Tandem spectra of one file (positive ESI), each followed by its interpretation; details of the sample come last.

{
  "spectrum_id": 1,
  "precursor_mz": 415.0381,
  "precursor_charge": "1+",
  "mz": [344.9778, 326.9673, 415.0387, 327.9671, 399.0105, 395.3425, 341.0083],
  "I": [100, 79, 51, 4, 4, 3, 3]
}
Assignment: Likely inorganic or metal-containing ion. (p = 0.80). tR 1221 s.

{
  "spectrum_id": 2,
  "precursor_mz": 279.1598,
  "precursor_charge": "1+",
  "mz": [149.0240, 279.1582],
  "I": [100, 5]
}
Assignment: Likely formula C16H22O4 ([M+H]+, ion C16H23O4+). (p = 0.83). tR 1271 s.
Peak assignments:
- 279.1582 = C16H23O4+ precursor
- 149.0240 = C8H5O3+
Structure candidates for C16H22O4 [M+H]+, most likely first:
- Dibutyl phthalate, CCCCOC(=O)c1ccccc1C(=O)OCCCC: 0.26
- Diisobutyl phthalate, CC(C)COC(=O)c1ccccc1C(=O)OCC(C)C: 0.06
- Octyl hydrogen phthalate, CCCCCCCCOC(=O)c1ccccc1C(=O)O: 0.05
- something else: 0.63

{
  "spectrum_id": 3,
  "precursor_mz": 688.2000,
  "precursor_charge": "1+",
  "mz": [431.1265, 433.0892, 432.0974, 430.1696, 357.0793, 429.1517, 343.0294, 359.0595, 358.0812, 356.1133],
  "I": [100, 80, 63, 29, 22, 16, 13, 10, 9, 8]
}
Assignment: Tentative formulas, best first: C29H39NO16P+ (score 0.08, explains 97%). tR 1290 s.

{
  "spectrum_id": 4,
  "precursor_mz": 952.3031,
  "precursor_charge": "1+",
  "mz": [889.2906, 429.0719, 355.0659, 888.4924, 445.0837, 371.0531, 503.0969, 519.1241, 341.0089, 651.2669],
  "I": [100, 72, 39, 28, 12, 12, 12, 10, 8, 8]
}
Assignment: Likely siloxane background ion. This scan alone may not settle the call. (p = 0.93). tR 1260 s.

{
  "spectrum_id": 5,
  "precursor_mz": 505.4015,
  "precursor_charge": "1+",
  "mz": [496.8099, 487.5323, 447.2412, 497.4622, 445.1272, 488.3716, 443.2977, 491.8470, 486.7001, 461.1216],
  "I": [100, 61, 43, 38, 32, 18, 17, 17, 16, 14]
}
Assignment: Tentative composition C30H53N2O4+. This scan alone may not settle the call. tR 1241 s.

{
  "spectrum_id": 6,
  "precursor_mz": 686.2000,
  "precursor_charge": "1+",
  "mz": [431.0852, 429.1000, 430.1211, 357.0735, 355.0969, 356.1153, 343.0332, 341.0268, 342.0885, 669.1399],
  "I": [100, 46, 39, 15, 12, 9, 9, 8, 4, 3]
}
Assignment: Likely siloxane background ion. This scan alone may not settle the call. (p = 0.93). tR 1296 s.

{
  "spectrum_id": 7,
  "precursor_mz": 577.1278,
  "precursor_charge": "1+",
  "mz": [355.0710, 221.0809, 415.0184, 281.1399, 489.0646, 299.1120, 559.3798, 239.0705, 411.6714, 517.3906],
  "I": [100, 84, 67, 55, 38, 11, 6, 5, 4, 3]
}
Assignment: Likely siloxane background ion. This scan alone may not settle the call. (p = 0.92). tR 1217 s.

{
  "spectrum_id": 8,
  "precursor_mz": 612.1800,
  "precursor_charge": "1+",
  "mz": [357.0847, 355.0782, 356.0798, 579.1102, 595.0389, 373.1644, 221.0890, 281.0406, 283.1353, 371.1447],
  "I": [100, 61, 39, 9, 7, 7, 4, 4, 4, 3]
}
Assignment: Likely siloxane background ion. This scan alone may not settle the call. (p = 0.92). tR 1223 s.

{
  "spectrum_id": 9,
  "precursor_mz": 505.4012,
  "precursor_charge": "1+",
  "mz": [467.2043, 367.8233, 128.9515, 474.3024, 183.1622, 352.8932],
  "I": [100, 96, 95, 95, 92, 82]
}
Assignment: Tentative composition C30H53N2O4+. This scan alone may not settle the call. tR 1264 s.

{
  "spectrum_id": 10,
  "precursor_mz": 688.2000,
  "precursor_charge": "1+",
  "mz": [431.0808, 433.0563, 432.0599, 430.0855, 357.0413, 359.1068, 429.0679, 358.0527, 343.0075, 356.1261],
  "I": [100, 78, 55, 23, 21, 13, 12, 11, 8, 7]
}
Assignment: Tentative formulas, best first: C31H34N3O15+ (score 0.11, explains 97%); C29H39NO16P+ (score 0.09, explains 97%). tR 1301 s.

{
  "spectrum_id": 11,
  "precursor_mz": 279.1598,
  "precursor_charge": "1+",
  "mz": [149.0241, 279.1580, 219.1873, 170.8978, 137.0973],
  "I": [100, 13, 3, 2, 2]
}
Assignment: Tentatively Dibutyl phthalate, CCCCOC(=O)c1ccccc1C(=O)OCCCC or a related isomer (C16H22O4, [M+H]+). (p = 0.51). tR 1229 s.
Peak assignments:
- 279.1580 = C16H23O4+ precursor
- 149.0241 = C8H5O3+
Structure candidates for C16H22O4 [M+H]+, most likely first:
- Dibutyl phthalate, CCCCOC(=O)c1ccccc1C(=O)OCCCC: 0.51
- Diisobutyl phthalate, CC(C)COC(=O)c1ccccc1C(=O)OCC(C)C: 0.07
- MEHP, CCCCC(CC)COC(=O)c1ccccc1C(=O)O: 0.05
- something else: 0.37

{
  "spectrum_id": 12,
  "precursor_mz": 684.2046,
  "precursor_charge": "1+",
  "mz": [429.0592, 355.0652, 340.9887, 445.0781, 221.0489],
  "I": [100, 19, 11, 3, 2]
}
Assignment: Likely siloxane background ion. This scan alone may not settle the call. (p = 0.93). tR 1296 s.

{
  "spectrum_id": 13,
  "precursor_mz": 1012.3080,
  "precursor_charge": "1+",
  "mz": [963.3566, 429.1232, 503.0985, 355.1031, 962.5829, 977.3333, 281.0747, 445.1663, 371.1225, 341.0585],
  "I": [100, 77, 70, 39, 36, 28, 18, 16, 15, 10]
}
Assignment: Likely siloxane background ion. This scan alone may not settle the call. (p = 0.93). tR 1282 s.

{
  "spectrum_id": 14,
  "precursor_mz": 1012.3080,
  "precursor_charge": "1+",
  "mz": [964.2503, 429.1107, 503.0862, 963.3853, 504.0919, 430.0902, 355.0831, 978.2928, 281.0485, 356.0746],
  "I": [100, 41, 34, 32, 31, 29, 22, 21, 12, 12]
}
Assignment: Likely siloxane background ion. This scan alone may not settle the call. (p = 0.93). tR 1281 s.

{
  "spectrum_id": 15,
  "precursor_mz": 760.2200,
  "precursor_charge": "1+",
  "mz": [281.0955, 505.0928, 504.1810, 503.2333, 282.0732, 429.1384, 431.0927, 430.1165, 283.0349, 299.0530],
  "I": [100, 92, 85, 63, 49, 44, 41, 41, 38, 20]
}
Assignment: Likely siloxane background ion. This scan alone may not settle the call. (p = 0.93). tR 1353 s.

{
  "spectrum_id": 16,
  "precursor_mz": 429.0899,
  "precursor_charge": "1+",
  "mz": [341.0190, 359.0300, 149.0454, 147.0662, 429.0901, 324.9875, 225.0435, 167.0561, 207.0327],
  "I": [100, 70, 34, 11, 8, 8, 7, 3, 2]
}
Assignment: Likely siloxane background ion. (p = 0.95). tR 1301 s.

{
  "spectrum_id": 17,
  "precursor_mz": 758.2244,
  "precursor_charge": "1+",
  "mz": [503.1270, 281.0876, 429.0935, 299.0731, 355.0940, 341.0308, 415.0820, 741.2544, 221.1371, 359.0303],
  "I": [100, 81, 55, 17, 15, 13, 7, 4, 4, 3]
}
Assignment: Likely siloxane background ion. This scan alone may not settle the call. (p = 0.93). tR 1352 s.

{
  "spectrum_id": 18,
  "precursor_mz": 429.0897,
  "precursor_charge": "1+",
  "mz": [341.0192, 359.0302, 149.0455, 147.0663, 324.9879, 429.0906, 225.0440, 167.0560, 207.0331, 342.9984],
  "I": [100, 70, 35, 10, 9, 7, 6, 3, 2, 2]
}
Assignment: Likely siloxane background ion. (p = 0.95). tR 1292 s.

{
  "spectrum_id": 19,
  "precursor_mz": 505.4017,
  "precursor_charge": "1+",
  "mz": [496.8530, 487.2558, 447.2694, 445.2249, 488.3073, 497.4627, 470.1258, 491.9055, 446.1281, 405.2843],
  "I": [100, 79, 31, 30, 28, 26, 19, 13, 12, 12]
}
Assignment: Tentative composition C30H53N2O4+. This scan alone may not settle the call. tR 1250 s.

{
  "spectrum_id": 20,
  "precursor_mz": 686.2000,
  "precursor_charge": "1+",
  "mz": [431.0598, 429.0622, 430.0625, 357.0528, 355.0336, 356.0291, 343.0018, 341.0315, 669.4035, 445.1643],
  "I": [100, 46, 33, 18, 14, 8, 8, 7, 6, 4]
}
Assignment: Likely siloxane background ion. This scan alone may not settle the call. (p = 0.93). tR 1307 s.

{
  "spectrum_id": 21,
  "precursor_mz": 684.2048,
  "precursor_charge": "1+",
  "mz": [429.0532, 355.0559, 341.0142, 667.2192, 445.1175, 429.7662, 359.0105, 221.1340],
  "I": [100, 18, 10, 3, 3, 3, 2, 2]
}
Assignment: Likely siloxane background ion. This scan alone may not settle the call. (p = 0.93). tR 1316 s.

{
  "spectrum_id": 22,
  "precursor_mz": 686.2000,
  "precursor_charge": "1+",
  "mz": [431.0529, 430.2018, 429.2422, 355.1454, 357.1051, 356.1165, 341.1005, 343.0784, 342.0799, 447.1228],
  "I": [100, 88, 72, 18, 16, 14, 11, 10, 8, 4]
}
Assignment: Likely siloxane background ion. This scan alone may not settle the call. (p = 0.93). tR 1289 s.

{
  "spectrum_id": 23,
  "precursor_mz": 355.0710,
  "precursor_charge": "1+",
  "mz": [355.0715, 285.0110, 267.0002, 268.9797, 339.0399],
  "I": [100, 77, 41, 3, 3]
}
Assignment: Likely siloxane background ion. (p = 0.95). tR 1225 s.

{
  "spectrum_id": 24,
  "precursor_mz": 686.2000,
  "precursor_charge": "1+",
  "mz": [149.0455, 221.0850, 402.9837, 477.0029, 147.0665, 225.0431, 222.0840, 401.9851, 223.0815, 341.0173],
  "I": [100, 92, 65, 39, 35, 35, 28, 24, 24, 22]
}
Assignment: Likely siloxane background ion. (p = 0.95). tR 1228 s.

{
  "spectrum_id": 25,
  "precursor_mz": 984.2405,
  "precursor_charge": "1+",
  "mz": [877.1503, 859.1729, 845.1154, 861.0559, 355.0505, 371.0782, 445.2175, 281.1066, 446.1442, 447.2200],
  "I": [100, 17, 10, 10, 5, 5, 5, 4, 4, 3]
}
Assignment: Likely siloxane background ion. This scan alone may not settle the call. (p = 0.93). tR 1313 s.

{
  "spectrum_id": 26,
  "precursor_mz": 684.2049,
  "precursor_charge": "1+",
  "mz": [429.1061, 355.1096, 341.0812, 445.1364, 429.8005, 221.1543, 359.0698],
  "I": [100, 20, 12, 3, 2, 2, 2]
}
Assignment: Likely siloxane background ion. This scan alone may not settle the call. (p = 0.93). tR 1288 s.

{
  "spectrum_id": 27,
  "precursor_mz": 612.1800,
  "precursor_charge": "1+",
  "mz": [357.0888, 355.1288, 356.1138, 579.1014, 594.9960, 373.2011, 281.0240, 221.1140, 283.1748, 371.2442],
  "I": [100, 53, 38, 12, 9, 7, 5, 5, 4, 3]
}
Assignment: Likely siloxane background ion. This scan alone may not settle the call. (p = 0.82). tR 1237 s.

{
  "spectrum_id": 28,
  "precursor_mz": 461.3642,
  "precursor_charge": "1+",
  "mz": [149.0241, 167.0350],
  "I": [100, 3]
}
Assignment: Likely formula C29H48O4 ([M+H]+, ion C29H49O4+). (p = 0.90). tR 1236 s.
Peak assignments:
- 149.0241 = C8H5O3+
Structure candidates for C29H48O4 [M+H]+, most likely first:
- 1-O-decyl 2-O-undecyl benzene-1,2-dicarboxylate, CCCCCCCCCCCOC(=O)c1ccccc1C(=O)OCCCCCCCCCC: 0.16
- 2-henicosoxycarbonylbenzoic acid, CCCCCCCCCCCCCCCCCCCCCOC(=O)c1ccccc1C(=O)O: 0.10
- 2-O-heptan-2-yl 1-O-tetradecyl benzene-1,2-dicarboxylate, CCCCCCCCCCCCCCOC(=O)c1ccccc1C(=O)OC(C)CCCCC: 0.03
- something else: 0.71

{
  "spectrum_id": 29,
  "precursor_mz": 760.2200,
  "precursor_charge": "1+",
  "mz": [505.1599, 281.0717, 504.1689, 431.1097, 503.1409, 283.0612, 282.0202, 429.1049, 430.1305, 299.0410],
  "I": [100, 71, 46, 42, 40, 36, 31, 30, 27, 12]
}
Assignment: Likely siloxane background ion. This scan alone may not settle the call. (p = 0.93). tR 1361 s.

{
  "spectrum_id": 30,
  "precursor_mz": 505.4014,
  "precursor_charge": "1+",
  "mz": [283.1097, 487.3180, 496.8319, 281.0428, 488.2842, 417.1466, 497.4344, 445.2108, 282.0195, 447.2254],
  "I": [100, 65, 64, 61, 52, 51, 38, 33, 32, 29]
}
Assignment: Tentative composition C30H53N2O4+. This scan alone may not settle the call. tR 1275 s.

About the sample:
MS platform: LTQ Velos ETD
This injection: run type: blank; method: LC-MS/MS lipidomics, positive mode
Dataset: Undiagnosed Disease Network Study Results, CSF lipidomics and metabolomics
